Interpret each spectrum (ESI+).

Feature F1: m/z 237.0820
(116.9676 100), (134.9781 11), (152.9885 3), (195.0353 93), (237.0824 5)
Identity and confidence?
Probably not a sample metabolite as such: calcium adduct ion, CaC8H21O3S+. Estimated probability 0.93. Eluted at 2195 s.

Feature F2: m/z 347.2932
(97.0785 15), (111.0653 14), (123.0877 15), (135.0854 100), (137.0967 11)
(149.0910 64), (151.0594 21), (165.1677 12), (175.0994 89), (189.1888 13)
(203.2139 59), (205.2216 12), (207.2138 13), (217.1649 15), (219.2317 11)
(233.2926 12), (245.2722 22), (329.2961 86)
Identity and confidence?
The ion is C23H39O2+. This scan alone may not settle the call. Some main peaks are unassigned, so the spectrum may be mixed. Eluted at 2216 s.

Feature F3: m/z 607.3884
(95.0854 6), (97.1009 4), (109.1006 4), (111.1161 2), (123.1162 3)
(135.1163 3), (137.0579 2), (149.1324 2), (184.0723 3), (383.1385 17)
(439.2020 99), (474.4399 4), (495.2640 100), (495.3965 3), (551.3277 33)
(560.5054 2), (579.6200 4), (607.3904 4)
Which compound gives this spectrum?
Likely formula C38H55O4P ([M+H]+, ion C38H56O4P+). Estimated probability 0.86. Eluted at 2229 s.
Assigned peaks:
- m/z 607.3904 precursor
- m/z 551.3277 C34H48O4P+ (loss of C4H8)
- m/z 495.2640 C30H40O4P+ (loss of C8H16)
- m/z 439.2020 C26H32O4P+ (loss of C12H24)
- m/z 383.1385 C22H24O4P+
- m/z 109.1006 C8H13+
- m/z 97.1009 C7H13+
- m/z 95.0854 C7H11+
Possible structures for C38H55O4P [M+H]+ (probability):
- CC(C)(C)c1ccc(OP(=O)(Oc2ccc(C(C)(C)C)cc2C(C)(C)C)Oc2ccc(C(C)(C)C)cc2C(C)(C)C)cc1 (in silico) 0.16
- (2-tert-butylphenyl) bis(2,4-ditert-butylphenyl) phosphate, CC(C)(C)c1ccc(OP(=O)(Oc2ccccc2C(C)(C)C)Oc2ccc(C(C)(C)C)cc2C(C)(C)C)c(C(C)(C)C)c1 0.04
- something else 0.80

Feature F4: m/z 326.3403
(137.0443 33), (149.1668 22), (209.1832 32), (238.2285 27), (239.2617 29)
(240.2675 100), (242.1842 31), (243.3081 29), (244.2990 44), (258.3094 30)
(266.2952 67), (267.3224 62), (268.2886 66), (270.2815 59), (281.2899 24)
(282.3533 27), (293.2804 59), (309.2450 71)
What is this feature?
Best ion formula, uncertain: C21H44NO+. Eluted at 2261 s.

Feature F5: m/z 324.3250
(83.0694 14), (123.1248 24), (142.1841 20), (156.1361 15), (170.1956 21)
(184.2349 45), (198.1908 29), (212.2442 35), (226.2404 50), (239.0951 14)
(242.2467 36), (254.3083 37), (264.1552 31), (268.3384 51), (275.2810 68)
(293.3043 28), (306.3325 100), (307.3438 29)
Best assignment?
Best ion formula, uncertain: C21H42NO+. Some main peaks are unassigned, so the spectrum may be mixed. Eluted at 2285 s.

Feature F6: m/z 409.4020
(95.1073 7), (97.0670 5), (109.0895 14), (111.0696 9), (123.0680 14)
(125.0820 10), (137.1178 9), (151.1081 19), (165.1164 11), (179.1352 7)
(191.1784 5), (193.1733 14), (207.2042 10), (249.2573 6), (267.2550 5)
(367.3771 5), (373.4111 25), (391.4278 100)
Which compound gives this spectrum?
The ion is C27H53O2+. This scan alone may not settle the call. Some main peaks are unassigned, so the spectrum may be mixed. Eluted at 2318 s.

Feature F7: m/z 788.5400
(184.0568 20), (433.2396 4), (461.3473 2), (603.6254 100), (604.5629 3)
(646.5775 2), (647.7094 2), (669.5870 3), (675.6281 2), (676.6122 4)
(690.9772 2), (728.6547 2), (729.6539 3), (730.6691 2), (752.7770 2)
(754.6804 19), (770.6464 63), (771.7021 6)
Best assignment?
Best ion formula, uncertain: C42H79NO10P+. Some main peaks are unassigned, so the spectrum may be mixed. Eluted at 2322 s.

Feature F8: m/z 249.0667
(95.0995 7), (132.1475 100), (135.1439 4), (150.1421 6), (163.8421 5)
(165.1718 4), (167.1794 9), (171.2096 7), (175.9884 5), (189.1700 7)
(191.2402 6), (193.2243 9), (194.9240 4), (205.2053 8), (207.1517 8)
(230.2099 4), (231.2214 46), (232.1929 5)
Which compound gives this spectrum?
No confident formula. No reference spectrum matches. Eluted at 2341 s.

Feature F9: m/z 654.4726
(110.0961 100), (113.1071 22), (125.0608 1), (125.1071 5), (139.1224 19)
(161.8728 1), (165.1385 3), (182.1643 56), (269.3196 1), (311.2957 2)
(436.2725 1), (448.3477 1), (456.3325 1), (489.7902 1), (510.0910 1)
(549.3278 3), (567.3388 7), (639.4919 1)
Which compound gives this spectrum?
By mass alone: 139.1224 C8H15N2+, 125.1071 C7H13N2+, 113.1071 C6H13N2+, 110.0961 C7H12N+. No confident formula. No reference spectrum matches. Eluted at 2352 s.

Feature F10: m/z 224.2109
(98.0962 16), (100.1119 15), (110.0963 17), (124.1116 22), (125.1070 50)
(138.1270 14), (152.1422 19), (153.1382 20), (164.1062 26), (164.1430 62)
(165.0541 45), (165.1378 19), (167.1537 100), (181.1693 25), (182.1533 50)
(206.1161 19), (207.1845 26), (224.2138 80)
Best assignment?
Best ion formula, uncertain: C13H26N3+. This spectrum alone may not be enough to confirm it. Estimated probability 0.79. Eluted at 2383 s.
Assigned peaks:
- m/z 224.2138 precursor
- m/z 207.1845 C13H23N2+ (loss of NH3)
- m/z 181.1693 C11H21N2+ (loss of C2H5N)
- m/z 167.1537 C10H19N2+ (loss of C3H7N)
- m/z 165.1378 C10H17N2+ (loss of C3H9N)
- m/z 164.1430 C11H18N+ (loss of C2H8N2)
- m/z 153.1382 C9H17N2+ (loss of C4H9N)
- m/z 152.1422 C10H18N+ (loss of C3H8N2)
- m/z 138.1270 C9H16N+ (loss of C4H10N2)
- m/z 125.1070 C7H13N2+ (loss of C6H13N)
- m/z 124.1116 C8H14N+ (loss of C5H12N2)
- m/z 110.0963 C7H12N+ (loss of C6H14N2)
- m/z 100.1119 C6H14N+ (loss of C7H12N2)
- m/z 98.0962 C6H12N+ (loss of C7H14N2)

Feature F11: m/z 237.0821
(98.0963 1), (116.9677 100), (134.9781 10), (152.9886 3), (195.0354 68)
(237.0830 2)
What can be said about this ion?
Probably not a sample metabolite as such: calcium adduct ion, CaC8H21O3S+. Estimated probability 0.93. Eluted at 2387 s.

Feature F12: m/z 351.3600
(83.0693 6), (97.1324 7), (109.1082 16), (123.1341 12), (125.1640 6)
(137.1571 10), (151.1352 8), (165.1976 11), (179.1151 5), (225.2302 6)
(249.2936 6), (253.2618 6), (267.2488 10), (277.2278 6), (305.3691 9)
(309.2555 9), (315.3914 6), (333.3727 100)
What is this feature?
Best ion formula, uncertain: C24H47O+. This scan alone may not settle the call. Some main peaks are unassigned, so the spectrum may be mixed. Eluted at 2432 s.

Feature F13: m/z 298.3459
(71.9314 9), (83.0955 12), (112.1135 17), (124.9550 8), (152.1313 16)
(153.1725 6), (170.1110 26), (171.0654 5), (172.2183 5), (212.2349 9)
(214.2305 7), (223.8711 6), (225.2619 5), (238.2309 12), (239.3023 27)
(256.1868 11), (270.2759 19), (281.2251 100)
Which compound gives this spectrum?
Best ion formula, uncertain: C20H44N+. Eluted at 2441 s.

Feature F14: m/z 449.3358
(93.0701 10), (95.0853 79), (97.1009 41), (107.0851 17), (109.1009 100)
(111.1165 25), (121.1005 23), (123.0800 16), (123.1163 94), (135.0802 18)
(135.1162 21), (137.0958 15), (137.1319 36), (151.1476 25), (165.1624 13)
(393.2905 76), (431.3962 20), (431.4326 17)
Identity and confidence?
Ranked ion formulas (unconfirmed): C26H45N2O4+ (score 0.61, explains 89%). The first would be C26H44N2O4 as [M+H]+. If C26H45N2O4+: assigned ions: 165.1624 C12H21+, 151.1476 C11H19+, 137.1319 C10H17+, 137.0958 C9H13O+, 135.1162 C10H15+, 135.0802 C9H11O+, 123.1163 C9H15+, 123.0800 C8H11O+, 121.1005 C9H13+, 111.1165 C8H15+, 109.1009 C8H13+, 107.0851 C8H11+, 97.1009 C7H13+, 95.0853 C7H11+, 93.0701 C7H9+. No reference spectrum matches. Eluted at 2448 s.

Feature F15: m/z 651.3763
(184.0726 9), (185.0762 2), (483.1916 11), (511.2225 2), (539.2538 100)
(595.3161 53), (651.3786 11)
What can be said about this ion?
Losses from the precursor: C4H8 to 595.3161. Ranked ion formulas (unconfirmed): C28H59O16+ (score 0.26, explains 95%). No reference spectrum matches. Eluted at 2475 s.

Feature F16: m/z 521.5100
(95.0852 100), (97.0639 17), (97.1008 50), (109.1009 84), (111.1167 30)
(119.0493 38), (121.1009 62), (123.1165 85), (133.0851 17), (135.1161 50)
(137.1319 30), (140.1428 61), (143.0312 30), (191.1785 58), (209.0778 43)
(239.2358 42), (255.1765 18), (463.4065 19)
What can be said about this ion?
By mass alone: 140.1428 C9H18N+, 137.1319 C10H17+, 135.1161 C10H15+, 123.1165 C9H15+, 121.1009 C9H13+, 111.1167 C8H15+, 109.1009 C8H13+, 97.1008 C7H13+, 95.0852 C7H11+. No confident formula. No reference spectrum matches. Eluted at 2478 s.

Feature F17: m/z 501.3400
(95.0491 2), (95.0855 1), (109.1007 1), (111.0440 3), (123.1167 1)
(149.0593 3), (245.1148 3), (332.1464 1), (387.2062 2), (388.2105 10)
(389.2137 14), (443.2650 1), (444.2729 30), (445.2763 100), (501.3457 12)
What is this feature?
Losses from the precursor: C4H8 to 445.2763. Ranked ion formulas (unconfirmed): C27H49O8+ (score 0.43, explains 96%). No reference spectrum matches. Eluted at 2523 s.

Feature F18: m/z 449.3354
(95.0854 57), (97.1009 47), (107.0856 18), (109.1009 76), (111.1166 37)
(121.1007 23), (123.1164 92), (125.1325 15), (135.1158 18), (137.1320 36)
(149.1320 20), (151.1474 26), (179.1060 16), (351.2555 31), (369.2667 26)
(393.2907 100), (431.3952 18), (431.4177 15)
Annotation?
Ranked ion formulas (unconfirmed): C26H45N2O4+ (score 0.59, explains 93%). The first would be C26H44N2O4 as [M+H]+. If C26H45N2O4+: peaks explained: 179.1060 C11H15O2+, 151.1474 C11H19+, 149.1320 C11H17+, 137.1320 C10H17+, 135.1158 C10H15+, 125.1325 C9H17+, 123.1164 C9H15+, 121.1007 C9H13+, 111.1166 C8H15+, 109.1009 C8H13+, 107.0856 C8H11+, 97.1009 C7H13+, 95.0854 C7H11+. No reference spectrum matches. Eluted at 2527 s.

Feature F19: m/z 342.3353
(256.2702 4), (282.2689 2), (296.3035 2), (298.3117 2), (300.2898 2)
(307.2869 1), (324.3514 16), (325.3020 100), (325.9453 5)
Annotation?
Best ion formula, uncertain: C21H44NO2+. Some main peaks are unassigned, so the spectrum may be mixed. Eluted at 2531 s.

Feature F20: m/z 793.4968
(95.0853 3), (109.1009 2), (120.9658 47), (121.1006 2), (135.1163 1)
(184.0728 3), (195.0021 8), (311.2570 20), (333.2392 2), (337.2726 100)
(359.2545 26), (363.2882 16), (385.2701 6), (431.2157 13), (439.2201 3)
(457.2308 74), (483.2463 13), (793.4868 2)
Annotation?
Best ion formula, uncertain: C42H75NaO10P+. Eluted at 2537 s.
Assigned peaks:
- m/z 195.0021 C3H9NaO6P+

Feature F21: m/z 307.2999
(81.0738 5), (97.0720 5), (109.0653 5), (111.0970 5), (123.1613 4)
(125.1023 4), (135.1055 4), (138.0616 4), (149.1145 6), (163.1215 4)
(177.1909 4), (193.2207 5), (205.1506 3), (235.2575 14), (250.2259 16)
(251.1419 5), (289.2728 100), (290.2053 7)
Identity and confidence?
The ion is C21H39O+. This scan alone may not settle the call. Some main peaks are unassigned, so the spectrum may be mixed. Eluted at 2546 s.

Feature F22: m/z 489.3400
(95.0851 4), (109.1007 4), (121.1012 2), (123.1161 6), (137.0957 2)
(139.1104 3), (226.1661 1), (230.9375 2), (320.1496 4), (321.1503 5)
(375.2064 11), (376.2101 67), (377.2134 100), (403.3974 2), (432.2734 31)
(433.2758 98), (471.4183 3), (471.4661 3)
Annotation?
Ranked ion formulas (unconfirmed): C26H49O8+ (score 0.54, explains 74%). The first would be C26H48O8 as [M+H]+. If C26H49O8+: fragment formulas: 433.2758 C22H41O8+, 377.2134 C18H33O8+, 123.1161 C9H15+. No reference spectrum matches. Eluted at 2571 s.

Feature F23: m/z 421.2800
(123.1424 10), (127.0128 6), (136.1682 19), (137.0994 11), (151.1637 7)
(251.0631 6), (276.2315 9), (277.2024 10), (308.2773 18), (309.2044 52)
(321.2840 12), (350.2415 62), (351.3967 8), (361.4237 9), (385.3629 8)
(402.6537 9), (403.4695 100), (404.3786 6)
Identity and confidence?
Best ion formula, uncertain: C27H37N2O2+. This scan alone may not settle the call. Some main peaks are unassigned, so the spectrum may be mixed. Eluted at 2588 s.

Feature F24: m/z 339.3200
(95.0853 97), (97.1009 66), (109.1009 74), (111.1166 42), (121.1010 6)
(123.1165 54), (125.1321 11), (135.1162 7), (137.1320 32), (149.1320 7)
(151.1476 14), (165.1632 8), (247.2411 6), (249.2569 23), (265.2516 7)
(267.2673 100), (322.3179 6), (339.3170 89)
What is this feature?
By mass alone: 137.1320 C10H17+, 135.1162 C10H15+, 125.1321 C9H17+, 123.1165 C9H15+, 121.1010 C9H13+, 111.1166 C8H15+, 109.1009 C8H13+, 97.1009 C7H13+, 95.0853 C7H11+. No confident formula. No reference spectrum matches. Eluted at 2588 s.

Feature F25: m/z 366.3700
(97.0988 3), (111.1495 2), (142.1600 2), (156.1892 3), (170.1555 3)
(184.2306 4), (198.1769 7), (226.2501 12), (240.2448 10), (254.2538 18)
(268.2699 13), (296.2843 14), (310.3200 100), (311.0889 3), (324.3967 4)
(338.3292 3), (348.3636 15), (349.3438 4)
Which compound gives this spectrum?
Best ion formula, uncertain: C24H48NO+. This scan alone may not settle the call. Estimated probability 0.70. Eluted at 2623 s.
Assigned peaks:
- m/z 349.3438 C24H45O+ (loss of NH3)
- m/z 348.3636 C24H46N+ (loss of H2O)

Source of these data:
Source: Homo sapiens
Acquired on: LTQ Orbitrap Velos
Preparation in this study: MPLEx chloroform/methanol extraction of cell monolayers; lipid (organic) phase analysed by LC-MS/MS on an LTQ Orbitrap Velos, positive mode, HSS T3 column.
Treatment: mock infection
Material: primary human airway epithelial cells
Method: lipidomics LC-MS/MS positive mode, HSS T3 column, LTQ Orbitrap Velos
Time: 36 h
Dataset: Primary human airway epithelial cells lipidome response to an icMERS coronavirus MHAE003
